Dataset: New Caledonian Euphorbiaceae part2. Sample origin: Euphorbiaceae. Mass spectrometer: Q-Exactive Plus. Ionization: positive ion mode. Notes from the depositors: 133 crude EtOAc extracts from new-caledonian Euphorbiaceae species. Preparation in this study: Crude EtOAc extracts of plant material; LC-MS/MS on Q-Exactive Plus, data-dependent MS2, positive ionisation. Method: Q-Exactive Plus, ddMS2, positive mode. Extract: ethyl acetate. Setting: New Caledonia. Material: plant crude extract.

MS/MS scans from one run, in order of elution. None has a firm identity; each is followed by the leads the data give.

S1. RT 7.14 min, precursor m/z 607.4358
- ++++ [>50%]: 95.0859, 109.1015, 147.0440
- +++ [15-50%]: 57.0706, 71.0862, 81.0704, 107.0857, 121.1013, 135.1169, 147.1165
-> Fragments with one fitting formula: 109.1015 C8H13+, 95.0859 C7H11+, 81.0704 C6H9+.

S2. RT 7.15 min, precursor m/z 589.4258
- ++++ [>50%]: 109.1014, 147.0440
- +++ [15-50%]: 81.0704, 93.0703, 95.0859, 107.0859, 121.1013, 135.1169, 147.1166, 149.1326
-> Fragments with one fitting formula: 109.1014 C8H13+, 95.0859 C7H11+, 81.0704 C6H9+.

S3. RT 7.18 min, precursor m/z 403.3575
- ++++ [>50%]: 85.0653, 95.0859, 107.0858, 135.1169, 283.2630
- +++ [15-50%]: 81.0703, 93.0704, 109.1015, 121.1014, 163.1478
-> Fragments with one fitting formula: 107.0858 C8H11+, 95.0859 C7H11+, 85.0653 C5H9O+.

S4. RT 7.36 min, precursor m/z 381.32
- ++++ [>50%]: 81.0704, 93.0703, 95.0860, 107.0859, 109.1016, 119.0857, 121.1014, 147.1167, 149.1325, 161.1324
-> Fragments with one fitting formula: 109.1016 C8H13+, 95.0860 C7H11+, 81.0704 C6H9+.

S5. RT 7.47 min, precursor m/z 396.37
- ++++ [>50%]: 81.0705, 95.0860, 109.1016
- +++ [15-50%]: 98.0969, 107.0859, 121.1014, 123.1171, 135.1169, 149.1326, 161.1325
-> Fragments with one fitting formula: 109.1016 C8H13+, 95.0860 C7H11+, 81.0705 C6H9+.

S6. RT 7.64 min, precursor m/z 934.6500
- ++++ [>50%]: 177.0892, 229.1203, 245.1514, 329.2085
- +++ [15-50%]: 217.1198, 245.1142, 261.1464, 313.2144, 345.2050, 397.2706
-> Unknown.

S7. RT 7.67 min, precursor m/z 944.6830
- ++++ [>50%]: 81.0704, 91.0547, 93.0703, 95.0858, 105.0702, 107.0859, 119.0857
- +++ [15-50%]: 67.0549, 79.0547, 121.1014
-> Fragments with one fitting formula: 105.0702 C8H9+, 93.0703 C7H9+, 81.0704 C6H9+.

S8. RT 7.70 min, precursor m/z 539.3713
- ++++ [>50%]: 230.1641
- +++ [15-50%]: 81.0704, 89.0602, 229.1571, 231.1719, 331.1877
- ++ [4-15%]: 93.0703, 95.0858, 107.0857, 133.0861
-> Fragments with one fitting formula: 95.0858 C7H11+, 89.0602 C4H9O2+, 81.0704 C6H9+.

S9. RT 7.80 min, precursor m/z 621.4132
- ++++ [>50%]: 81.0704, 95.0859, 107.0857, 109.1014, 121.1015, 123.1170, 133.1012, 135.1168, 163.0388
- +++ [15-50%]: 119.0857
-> Fragments with one fitting formula: 123.1170 C9H15+, 109.1014 C8H13+, 95.0859 C7H11+.

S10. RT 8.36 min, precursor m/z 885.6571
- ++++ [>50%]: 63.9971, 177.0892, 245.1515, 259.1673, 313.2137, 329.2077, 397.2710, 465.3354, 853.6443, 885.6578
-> No confident match or formula.

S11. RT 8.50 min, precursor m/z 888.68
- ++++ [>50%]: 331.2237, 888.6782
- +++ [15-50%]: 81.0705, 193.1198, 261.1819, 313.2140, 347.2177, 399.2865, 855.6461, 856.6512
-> Fragments with one fitting formula: 81.0705 C6H9+.

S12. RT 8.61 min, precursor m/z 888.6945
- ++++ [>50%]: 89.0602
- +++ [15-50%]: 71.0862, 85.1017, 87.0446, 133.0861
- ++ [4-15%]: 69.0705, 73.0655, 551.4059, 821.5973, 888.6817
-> Fragments with one fitting formula: 89.0602 C4H9O2+, 87.0446 C4H7O2+, 85.1017 C6H13+.

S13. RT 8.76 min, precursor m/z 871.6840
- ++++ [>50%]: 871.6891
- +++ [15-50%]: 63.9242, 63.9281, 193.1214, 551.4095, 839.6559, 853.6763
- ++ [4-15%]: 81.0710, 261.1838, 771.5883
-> Not annotated.

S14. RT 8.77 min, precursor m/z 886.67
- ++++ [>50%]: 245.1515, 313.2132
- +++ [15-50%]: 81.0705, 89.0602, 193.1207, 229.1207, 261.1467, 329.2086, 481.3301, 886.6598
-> Fragments with one fitting formula: 89.0602 C4H9O2+, 81.0705 C6H9+.

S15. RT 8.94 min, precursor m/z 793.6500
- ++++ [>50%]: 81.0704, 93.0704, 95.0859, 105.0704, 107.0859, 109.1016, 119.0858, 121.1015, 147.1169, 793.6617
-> Fragments with one fitting formula: 107.0859 C8H11+, 95.0859 C7H11+, 81.0704 C6H9+.

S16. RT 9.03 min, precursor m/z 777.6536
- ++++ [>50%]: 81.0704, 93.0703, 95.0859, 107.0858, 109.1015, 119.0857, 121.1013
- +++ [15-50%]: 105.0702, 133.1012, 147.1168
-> Fragments with one fitting formula: 109.1015 C8H13+, 95.0859 C7H11+, 81.0704 C6H9+.

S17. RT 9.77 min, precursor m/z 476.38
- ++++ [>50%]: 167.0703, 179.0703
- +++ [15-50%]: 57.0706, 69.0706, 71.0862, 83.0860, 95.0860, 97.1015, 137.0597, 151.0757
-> Fragments with one fitting formula: 151.0757 C9H11O2+, 95.0860 C7H11+, 83.0860 C6H11+.

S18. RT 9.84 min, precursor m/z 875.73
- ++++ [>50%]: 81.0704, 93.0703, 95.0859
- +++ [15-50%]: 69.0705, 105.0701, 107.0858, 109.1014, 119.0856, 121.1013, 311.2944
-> Fragments with one fitting formula: 95.0859 C7H11+, 93.0703 C7H9+, 81.0704 C6H9+.

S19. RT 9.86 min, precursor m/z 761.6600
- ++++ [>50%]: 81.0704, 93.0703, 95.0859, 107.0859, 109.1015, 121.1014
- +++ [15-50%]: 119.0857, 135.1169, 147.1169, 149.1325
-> Fragments with one fitting formula: 109.1015 C8H13+, 95.0859 C7H11+, 81.0704 C6H9+.

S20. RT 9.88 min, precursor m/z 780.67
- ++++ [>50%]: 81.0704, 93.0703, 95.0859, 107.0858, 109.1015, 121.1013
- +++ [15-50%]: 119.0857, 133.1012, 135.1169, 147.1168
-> Fragments with one fitting formula: 107.0858 C8H11+, 95.0859 C7H11+, 81.0704 C6H9+.

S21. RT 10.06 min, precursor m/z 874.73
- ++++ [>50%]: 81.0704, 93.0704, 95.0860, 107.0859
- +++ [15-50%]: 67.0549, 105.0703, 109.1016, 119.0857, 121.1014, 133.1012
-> Fragments with one fitting formula: 95.0860 C7H11+, 93.0704 C7H9+, 81.0704 C6H9+.

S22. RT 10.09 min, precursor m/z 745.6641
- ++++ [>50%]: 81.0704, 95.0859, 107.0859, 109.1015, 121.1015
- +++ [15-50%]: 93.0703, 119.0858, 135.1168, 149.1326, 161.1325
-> Fragments with one fitting formula: 109.1015 C8H13+, 95.0859 C7H11+, 81.0704 C6H9+.

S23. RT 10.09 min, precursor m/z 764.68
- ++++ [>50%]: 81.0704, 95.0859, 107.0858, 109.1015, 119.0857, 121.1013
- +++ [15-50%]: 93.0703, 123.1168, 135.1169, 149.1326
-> Fragments with one fitting formula: 109.1015 C8H13+, 95.0859 C7H11+, 81.0704 C6H9+.

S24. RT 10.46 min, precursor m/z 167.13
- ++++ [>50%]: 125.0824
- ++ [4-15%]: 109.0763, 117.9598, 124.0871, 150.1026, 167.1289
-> Fragments with one fitting formula: 150.1026 C8H12N3+, 125.0824 C5H9N4+, 124.0871 C6H10N3+.
